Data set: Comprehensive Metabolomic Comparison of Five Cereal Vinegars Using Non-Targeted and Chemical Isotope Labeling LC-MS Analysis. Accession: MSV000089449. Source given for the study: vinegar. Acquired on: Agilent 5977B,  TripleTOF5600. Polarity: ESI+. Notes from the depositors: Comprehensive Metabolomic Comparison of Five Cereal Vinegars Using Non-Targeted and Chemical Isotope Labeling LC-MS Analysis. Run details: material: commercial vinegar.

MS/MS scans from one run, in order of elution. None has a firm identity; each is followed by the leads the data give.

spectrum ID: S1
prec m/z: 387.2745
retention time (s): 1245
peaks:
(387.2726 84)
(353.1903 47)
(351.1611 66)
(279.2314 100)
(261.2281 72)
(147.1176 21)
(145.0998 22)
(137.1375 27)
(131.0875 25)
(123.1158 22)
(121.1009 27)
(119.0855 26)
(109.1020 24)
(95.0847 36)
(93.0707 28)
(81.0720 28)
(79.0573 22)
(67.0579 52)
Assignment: Low-mass fragments fit 147.1176 C11H15+, 121.1009 C9H13+, 119.0855 C9H11+, 109.1020 C8H13+, 93.0707 C7H9+.

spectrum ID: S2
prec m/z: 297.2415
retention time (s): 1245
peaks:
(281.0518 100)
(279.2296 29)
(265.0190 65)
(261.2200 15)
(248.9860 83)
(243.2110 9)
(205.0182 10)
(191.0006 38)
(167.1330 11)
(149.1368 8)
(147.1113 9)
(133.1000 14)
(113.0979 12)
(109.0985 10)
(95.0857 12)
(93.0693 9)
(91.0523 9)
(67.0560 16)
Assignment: Best ion formula, uncertain: C18H33O3+. The call may need more than this one scan. Much of the strong signal is not assigned to this ion.

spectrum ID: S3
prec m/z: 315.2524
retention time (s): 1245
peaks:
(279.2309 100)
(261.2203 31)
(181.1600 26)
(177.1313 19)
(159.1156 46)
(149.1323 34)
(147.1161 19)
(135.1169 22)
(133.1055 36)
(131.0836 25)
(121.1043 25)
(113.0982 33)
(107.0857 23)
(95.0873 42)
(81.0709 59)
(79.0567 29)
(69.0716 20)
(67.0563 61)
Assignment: Composition C18H35O4+; not identified further. This scan alone may not settle the call.

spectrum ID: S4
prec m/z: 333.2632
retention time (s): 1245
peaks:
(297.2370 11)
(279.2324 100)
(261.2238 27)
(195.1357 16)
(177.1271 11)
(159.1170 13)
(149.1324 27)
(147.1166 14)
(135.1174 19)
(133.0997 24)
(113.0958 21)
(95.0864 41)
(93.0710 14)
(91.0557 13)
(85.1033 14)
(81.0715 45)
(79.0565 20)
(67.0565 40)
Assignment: Best ion formula, uncertain: C18H37O5+. This ion alone may not settle the call.
Peak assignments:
93.0710 = C7H9+
95.0864 = C7H11+
113.0958 = C7H13O+
135.1174 = C10H15+
147.1166 = C11H15+
149.1324 = C11H17+
159.1170 = C12H15+
177.1271 = C12H17O+
279.2324 = C18H31O2+ loss of 3 H2O

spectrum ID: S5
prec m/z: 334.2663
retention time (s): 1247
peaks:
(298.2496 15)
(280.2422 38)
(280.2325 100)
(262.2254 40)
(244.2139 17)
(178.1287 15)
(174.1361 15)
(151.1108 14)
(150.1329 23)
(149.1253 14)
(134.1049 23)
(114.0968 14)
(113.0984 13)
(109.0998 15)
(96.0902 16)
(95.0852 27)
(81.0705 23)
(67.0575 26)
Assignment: Low-mass fragments fit 95.0852 C7H11+, 81.0705 C6H9+.

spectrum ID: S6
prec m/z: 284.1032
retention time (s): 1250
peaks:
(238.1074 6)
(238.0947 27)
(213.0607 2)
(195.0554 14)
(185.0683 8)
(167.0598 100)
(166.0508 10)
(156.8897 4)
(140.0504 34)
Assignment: Tentatively 2-(9H-pyrido[3,4-b]indole-3-carbonylamino)propanoic acid, CC(NC(=O)c1cc2c(cn1)[nH]c1ccccc12)C(=O)O (C15H13N3O3, [M+H]+).
Chance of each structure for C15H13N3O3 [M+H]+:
2-(9H-pyrido[3,4-b]indole-3-carbonylamino)propanoic acid, CC(NC(=O)c1cc2c(cn1)[nH]c1ccccc12)C(=O)O: 63%
CC(NC(=O)c1nccc2c1[nH]c1ccccc12)C(=O)O (in silico): 5%
not listed: 32%
Peak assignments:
140.0504 = C10H6N+
166.0508 = C8H8NO3+
167.0598 = C11H7N2+
195.0554 = C12H7N2O+ loss of C3H7NO2

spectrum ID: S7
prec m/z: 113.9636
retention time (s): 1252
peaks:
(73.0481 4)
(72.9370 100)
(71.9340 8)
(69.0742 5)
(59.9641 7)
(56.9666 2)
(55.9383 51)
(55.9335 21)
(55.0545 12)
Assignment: Reads as inorganic or metal-containing ion.

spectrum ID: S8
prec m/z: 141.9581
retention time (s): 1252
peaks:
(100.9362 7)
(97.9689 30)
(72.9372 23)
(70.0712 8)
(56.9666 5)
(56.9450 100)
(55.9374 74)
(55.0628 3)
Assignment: Reads as inorganic or metal-containing ion.

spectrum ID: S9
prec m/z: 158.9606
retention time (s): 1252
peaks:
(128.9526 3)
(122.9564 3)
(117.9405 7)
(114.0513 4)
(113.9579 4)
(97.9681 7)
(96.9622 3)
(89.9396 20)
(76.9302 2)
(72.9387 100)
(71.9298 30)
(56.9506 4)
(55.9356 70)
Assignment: Reads as inorganic or metal-containing ion.

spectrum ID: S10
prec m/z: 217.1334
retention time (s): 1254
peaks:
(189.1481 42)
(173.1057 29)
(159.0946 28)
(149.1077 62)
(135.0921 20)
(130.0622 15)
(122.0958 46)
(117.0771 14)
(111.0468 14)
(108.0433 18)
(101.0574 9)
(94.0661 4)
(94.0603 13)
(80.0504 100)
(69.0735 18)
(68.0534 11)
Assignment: Ranked ion formulas (unconfirmed): C13H17N2O+ 0.67. If right, neutral C13H16N2O, [M+H]+. Under C13H17N2O+: assigned ions: 149.1077 C9H13N2+, 135.0921 C8H11N2+, 122.0958 C8H12N+, 108.0433 C6H6NO+, 94.0661 C6H8N+, 80.0504 C5H6N+.

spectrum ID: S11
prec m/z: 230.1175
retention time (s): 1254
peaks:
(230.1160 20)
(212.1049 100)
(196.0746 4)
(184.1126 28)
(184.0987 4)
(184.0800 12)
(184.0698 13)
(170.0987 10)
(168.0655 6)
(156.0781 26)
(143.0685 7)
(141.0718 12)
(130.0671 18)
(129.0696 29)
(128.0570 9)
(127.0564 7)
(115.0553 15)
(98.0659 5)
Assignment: Best ion formula, uncertain: C14H16NO2+. The call may need more than this one scan.

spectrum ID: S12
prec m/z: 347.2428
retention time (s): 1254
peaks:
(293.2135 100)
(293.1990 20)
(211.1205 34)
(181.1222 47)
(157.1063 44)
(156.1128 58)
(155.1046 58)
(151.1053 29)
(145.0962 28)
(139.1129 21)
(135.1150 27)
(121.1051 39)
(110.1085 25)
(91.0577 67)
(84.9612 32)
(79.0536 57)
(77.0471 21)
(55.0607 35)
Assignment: Losses from the precursor: 3 H2O to 293.2135. Low-mass fragments fit 145.0962 C6H13N2O2+, 139.1129 C9H15O+.

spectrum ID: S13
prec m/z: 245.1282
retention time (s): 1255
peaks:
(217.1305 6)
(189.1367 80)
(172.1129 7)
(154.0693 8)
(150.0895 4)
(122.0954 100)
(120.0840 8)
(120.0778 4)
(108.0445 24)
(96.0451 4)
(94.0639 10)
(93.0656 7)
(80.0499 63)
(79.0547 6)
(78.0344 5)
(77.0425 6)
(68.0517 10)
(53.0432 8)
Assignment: Likely formula C14H16N2O2 ([M+H]+, ion C14H17N2O2+).
Peak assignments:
78.0344 = C5H4N+
79.0547 = C6H7+
80.0499 = C5H6N+
93.0656 = C2H9N2O2+
94.0639 = C6H8N+
96.0451 = C5H6NO+
108.0445 = C6H6NO+
122.0954 = C8H12N+
172.1129 = C12H14N+ loss of C2H3NO2

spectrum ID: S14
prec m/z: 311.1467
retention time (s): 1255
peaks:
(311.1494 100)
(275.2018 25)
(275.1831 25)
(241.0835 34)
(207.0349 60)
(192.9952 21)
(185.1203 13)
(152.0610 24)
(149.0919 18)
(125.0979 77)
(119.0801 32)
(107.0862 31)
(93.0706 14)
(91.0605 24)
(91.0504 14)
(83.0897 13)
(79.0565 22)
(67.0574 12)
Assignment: Best ion formula, uncertain: C14H24NaO6+. The call may need more than this one scan. Much of the strong signal is not assigned to this ion.

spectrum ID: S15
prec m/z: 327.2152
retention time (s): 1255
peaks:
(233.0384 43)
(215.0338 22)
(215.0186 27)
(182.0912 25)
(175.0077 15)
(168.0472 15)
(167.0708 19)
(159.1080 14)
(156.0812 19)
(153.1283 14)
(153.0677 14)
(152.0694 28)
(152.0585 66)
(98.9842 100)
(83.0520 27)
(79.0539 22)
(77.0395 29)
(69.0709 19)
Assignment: Best ion formula, uncertain: C18H31O5+. The call may need more than this one scan. Much of the strong signal is not assigned to this ion.

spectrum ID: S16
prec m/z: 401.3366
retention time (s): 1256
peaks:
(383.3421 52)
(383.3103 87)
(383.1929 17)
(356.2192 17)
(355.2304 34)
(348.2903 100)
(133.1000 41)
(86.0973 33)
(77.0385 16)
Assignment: Low-mass fragments fit 86.0973 C5H12N+, 77.0385 C6H5+. Often a marker: 86.0973 (leucine or isoleucine immonium); isomers are possible.

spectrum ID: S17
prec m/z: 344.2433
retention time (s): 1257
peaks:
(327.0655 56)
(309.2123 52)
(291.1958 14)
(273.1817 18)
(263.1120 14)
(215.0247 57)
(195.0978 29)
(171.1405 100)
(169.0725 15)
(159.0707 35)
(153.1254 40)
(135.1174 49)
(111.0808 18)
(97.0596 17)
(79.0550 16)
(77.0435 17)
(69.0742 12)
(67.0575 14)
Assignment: Best ion formula, uncertain: C18H34NO5+. This ion alone may not settle the call. Much of the strong signal is not assigned to this ion.

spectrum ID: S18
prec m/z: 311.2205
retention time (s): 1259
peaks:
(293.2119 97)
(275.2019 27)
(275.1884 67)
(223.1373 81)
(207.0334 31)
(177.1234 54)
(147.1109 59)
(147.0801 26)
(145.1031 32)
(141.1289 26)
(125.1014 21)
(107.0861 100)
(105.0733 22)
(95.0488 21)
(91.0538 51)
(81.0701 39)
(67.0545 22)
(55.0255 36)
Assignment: Likely formula C18H30O4 ([M+H]+, ion C18H31O4+). Much of the strong signal is not assigned to this ion.

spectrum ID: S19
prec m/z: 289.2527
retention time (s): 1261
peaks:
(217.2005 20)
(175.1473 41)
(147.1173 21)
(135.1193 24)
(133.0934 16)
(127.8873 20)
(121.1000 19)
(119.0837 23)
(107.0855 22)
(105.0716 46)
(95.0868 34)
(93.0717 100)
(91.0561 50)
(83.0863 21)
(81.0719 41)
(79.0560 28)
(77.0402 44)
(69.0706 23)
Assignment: Composition C20H33O+; not identified further. Much of the strong signal is not assigned to this ion.

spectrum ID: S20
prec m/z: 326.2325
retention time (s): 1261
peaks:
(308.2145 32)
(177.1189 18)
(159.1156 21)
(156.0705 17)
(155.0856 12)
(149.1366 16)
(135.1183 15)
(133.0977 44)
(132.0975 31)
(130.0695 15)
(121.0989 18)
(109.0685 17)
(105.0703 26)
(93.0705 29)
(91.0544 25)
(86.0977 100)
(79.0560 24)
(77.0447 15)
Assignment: Likely formula C18H31NO4 ([M+H]+, ion C18H32NO4+). Much of the strong signal is not assigned to this ion.

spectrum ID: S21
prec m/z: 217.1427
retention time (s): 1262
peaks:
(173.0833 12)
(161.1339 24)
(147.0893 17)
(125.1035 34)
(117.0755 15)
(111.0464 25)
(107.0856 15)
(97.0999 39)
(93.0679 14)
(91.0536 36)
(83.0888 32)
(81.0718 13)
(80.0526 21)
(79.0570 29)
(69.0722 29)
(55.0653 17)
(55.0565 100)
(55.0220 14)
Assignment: Likely formula C11H20O4 ([M+H]+, ion C11H21O4+). Much of the strong signal is not assigned to this ion.

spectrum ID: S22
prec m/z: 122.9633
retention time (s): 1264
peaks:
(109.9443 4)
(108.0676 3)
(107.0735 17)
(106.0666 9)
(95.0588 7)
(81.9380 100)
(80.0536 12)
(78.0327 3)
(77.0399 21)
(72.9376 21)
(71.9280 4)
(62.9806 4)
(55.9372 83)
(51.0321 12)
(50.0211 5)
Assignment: Reads as inorganic or metal-containing ion.

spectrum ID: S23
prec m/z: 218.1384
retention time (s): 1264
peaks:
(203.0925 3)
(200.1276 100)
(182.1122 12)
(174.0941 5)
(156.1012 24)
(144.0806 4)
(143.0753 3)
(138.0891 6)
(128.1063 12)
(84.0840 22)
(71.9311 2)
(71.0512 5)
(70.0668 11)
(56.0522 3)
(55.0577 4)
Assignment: Losses from the precursor: H2O to 200.1276. Ranked ion formulas (unconfirmed): C10H20NO4+ 0.95. If right, neutral C10H19NO4, [M+H]+. Under C10H20NO4+: peaks explained: 200.1276 C10H18NO3+, 156.1012 C8H14NO2+, 128.1063 C7H14NO+.

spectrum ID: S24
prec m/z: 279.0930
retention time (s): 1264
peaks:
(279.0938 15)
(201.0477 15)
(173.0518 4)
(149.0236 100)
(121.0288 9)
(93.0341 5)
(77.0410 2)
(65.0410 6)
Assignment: Composition C18H16OP+; not identified further. Much of the strong signal is not assigned to this ion.

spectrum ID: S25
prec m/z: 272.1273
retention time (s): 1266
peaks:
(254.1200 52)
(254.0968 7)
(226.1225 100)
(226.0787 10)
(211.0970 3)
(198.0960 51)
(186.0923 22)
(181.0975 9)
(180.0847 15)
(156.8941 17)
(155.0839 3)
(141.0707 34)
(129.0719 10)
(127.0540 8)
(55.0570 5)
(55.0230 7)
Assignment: Best ion formula, uncertain: C16H18NO3+. This scan alone may not settle the call.
